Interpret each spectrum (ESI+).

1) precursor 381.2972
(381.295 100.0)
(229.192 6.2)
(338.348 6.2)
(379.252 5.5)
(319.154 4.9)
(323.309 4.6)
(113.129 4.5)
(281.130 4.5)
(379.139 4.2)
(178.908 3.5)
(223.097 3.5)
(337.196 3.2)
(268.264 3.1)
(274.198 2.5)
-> The ion is C21H42NaO4+. This ion alone may not settle the call. Observed at 5.6 min.

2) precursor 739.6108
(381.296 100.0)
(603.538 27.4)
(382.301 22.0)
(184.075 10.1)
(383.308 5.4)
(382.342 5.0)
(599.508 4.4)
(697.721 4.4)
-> The ion is C42H84NaO8+. This scan alone may not settle the call. Confidence 0.93. Observed at 5.6 min.
Annotated peaks: 603.538 C39H71O4+; 383.308 C21H44NaO4+

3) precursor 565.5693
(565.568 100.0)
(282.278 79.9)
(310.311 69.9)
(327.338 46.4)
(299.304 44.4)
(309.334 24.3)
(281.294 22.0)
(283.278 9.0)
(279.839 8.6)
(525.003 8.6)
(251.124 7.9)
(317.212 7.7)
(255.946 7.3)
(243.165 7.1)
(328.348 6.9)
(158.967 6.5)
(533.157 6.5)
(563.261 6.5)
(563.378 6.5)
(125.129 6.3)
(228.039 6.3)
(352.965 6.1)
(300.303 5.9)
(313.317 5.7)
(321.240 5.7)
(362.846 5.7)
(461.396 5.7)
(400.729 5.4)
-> [M+H]+ of C36H72N2O2; a weak lead is N-[2-(hexadecanoylamino)ethyl]octadecanamide, CCCCCCCCCCCCCCCCCC(=O)NCCNC(=O)CCCCCCCCCCCCCCC or something close to it. This scan alone may not settle the call. Confidence 0.65. Observed at 5.6 min.
Annotated peaks: 565.568 C36H73N2O2+ (precursor); 327.338 C20H43N2O+; 313.317 C19H41N2O+; 310.311 C20H40NO+; 299.304 C18H39N2O+; 282.278 C18H36NO+; 281.294 C18H37N2+
Chance of each structure for C36H72N2O2 [M+H]+: N-[2-(hexadecanoylamino)ethyl]octadecanamide, CCCCCCCCCCCCCCCCCC(=O)NCCNC(=O)CCCCCCCCCCCCCCC 0.65; not listed 0.35

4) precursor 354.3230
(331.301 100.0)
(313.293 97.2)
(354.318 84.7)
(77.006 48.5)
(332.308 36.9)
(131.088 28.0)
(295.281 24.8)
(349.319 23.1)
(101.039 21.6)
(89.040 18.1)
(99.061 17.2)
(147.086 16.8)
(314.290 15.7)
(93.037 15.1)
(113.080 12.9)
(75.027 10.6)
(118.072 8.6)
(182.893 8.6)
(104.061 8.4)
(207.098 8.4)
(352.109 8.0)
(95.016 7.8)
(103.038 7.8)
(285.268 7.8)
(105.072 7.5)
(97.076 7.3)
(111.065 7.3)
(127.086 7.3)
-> By mass alone: 111.065 C4H7N4+, 103.038 C4H7O3+, 101.039 C8H5+, 97.076 C5H9N2+. Observed at 5.7 min.

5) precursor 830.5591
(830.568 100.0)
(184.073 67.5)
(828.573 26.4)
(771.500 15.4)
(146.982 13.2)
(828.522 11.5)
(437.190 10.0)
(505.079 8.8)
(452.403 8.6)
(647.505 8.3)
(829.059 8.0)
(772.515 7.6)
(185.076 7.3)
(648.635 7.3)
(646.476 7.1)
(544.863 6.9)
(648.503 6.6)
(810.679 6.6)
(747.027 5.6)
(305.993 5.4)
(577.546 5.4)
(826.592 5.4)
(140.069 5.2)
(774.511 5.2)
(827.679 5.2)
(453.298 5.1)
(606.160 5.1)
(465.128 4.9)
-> Best ion formula, uncertain: C46H82NNaO8P+. This scan alone may not settle the call. Confidence 0.68. Observed at 5.7 min.
Annotated peaks: 830.568 C46H82NNaO8P+ (precursor); 772.515 C43H76NNaO7P+

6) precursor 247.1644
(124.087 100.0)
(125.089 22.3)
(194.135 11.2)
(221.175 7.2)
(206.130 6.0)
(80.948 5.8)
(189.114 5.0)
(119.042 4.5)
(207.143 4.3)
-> Best ion formula, uncertain: C12H19N6+. This scan alone may not settle the call. Confidence 0.89. Observed at 5.7 min.
Annotated peaks: 189.114 C10H13N4+; 124.087 C6H10N3+

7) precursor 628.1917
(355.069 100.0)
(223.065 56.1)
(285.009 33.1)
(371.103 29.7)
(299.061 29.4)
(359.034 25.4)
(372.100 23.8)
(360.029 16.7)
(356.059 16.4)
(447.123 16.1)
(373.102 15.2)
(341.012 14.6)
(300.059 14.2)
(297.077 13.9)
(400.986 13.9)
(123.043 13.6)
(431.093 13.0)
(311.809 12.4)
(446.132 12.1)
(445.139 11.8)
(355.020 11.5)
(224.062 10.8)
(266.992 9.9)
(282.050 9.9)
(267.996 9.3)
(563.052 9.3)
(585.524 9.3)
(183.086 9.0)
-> Best ion formula, uncertain: C27H34NO16+. Confidence 0.58. Observed at 5.8 min.
Annotated peaks: 447.123 C22H23O10+; 446.132 C18H24NO12+; 431.093 C21H19O10+; 356.059 C14H14NO10+; 355.069 C8H19O15+; 341.012 C13H9O11+; 299.061 C9H15O11+; 297.077 C17H13O5+; 285.009 C7H9O12+; 183.086 C6H15O6+; 123.043 C7H7O2+

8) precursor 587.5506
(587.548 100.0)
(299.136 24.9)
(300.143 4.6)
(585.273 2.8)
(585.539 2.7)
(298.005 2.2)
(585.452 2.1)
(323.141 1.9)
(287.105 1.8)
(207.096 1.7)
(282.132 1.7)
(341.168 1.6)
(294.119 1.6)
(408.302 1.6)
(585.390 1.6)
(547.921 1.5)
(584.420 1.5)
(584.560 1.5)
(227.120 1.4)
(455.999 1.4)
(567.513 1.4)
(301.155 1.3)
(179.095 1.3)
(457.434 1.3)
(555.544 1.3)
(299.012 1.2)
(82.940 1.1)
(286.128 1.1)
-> Best ion formula, uncertain: C36H72N2NaO2+. This ion alone may not settle the call. Observed at 5.8 min.

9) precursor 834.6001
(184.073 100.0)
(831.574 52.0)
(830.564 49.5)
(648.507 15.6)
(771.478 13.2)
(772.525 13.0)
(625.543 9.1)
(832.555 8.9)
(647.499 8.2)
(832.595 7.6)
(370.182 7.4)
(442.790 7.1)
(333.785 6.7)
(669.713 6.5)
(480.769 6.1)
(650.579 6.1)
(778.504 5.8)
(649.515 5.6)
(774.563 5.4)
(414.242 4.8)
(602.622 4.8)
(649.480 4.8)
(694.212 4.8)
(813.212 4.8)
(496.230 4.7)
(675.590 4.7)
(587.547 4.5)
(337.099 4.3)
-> C48H85NO8P+; most likely C48H84NO8P as [M+H]+. No structure assigned. Confidence 0.75. Observed at 5.9 min.
Annotated peaks: 772.525 C45H75NO7P+; 649.480 C35H70O8P+; 648.507 C39H71NO4P+; 647.499 C36H72O7P+; 602.622 C41H80NO+

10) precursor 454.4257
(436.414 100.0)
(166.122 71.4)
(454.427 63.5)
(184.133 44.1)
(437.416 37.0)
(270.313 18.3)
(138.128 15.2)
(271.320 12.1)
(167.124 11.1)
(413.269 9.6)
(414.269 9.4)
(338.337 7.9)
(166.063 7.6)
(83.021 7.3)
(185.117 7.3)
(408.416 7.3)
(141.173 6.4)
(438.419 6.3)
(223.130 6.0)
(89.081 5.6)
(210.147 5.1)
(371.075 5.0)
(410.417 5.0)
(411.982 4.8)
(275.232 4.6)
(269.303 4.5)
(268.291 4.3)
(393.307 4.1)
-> [M+H]+ of C28H55NO3; a weak lead is 10-(octadecylamino)-10-oxodecanoic acid, CCCCCCCCCCCCCCCCCCNC(=O)CCCCCCCCC(=O)O or something close to it. Confidence 0.62. Observed at 5.9 min.
Annotated peaks: 454.427 C28H56NO3+ (precursor); 436.414 C28H54NO2+; 408.416 C27H54NO+; 338.337 C22H44NO+; 270.313 C18H40N+; 210.147 C12H20NO2+; 185.117 C10H17O3+; 184.133 C10H18NO2+; 166.122 C10H16NO+; 138.128 C9H16N+
Chance of each structure for C28H55NO3 [M+H]+: 10-(octadecylamino)-10-oxodecanoic acid, CCCCCCCCCCCCCCCCCCNC(=O)CCCCCCCCC(=O)O 0.62; not listed 0.38

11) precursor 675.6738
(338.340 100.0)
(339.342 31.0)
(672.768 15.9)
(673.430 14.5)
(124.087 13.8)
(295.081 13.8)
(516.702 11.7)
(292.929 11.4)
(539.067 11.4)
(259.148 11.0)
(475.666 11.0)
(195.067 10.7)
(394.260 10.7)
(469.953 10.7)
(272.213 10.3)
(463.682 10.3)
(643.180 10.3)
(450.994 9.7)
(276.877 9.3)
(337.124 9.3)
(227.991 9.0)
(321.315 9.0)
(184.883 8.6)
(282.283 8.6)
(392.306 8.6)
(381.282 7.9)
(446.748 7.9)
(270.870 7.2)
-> The ion is C44H87N2O2+. This scan alone may not settle the call. Much of the strong signal is not assigned to this ion. Observed at 5.9 min.

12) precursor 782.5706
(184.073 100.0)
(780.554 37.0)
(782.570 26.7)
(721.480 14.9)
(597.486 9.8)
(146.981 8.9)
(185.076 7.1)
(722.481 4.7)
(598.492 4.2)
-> Best ion formula, uncertain: C44H81NO8P+. Confidence 0.70. Observed at 6.0 min.

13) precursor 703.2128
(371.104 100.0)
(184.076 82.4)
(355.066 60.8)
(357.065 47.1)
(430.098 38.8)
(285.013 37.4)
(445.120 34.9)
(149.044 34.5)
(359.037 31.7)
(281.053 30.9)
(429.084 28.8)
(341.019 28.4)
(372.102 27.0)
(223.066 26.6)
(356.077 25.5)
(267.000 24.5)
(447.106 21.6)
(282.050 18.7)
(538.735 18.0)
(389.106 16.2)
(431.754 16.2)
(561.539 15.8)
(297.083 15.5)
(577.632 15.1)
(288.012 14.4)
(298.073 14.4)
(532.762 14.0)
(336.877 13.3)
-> Reads as siloxane background ion. This scan alone may not settle the call. Confidence 0.93. Observed at 6.0 min.

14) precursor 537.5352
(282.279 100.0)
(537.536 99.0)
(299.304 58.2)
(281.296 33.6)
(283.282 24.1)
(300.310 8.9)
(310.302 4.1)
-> [M+H]+ of C34H68N2O2; a weak lead is N-[2-(hexadecanoylamino)ethyl]hexadecanamide, CCCCCCCCCCCCCCCC(=O)NCCNC(=O)CCCCCCCCCCCCCCC or something close to it. Confidence 0.67. Observed at 6.1 min.
Annotated peaks: 537.536 C34H69N2O2+ (precursor); 299.304 C18H39N2O+; 282.279 C18H36NO+; 281.296 C18H37N2+
Chance of each structure for C34H68N2O2 [M+H]+: N-[2-(hexadecanoylamino)ethyl]hexadecanamide, CCCCCCCCCCCCCCCC(=O)NCCNC(=O)CCCCCCCCCCCCCCC 0.67; not listed 0.33

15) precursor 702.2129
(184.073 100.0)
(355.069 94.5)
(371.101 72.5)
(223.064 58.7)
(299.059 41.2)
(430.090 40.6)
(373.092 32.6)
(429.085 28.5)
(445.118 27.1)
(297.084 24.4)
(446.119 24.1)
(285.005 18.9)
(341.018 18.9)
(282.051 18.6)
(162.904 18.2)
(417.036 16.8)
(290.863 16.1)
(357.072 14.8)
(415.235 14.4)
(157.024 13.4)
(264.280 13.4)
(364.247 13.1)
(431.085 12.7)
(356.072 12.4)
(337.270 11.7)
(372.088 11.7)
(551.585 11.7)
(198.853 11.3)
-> Reads as siloxane background ion. This scan alone may not settle the call. Confidence 0.93. Observed at 6.1 min.

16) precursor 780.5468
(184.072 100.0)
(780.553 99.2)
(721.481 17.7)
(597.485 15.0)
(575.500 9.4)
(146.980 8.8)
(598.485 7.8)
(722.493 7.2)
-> Best ion formula, uncertain: C42H80NNaO8P+. Confidence 0.62. Observed at 6.1 min.
Annotated peaks: 780.553 C42H80NNaO8P+ (precursor); 721.481 C39H71NaO8P+; 146.980 C2H5NaO4P+

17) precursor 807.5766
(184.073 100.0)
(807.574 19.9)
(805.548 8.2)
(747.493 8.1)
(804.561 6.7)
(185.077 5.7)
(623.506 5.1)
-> Probably PC 38:6, C46H80NO8P, as [M+H]+. The selected precursor is its M+1 isotope peak. Confidence 0.74. Observed at 6.2 min.

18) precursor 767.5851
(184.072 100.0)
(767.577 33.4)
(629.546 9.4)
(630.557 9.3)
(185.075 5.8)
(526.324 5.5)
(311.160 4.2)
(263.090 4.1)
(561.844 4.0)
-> Best ion formula, uncertain: C44H81NO7P+. The selected precursor is its M+1 isotope peak. Confidence 0.51. Observed at 6.2 min.

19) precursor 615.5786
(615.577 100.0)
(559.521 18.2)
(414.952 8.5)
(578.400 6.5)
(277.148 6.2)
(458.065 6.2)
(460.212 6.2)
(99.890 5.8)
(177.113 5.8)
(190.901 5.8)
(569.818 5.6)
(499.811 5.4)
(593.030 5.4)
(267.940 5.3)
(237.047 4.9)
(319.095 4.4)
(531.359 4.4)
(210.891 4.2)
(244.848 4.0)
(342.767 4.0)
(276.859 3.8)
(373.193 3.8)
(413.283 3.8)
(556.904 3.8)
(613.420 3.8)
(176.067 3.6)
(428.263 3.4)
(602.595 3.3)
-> Best ion formula, uncertain: C38H76N2NaO2+. This ion alone may not settle the call. Observed at 6.2 min.

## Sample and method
Instrument: maXis
Study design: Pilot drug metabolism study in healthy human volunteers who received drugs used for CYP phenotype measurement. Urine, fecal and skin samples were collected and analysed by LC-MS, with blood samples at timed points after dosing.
Run type: blank
Dataset: DrugMetabolism
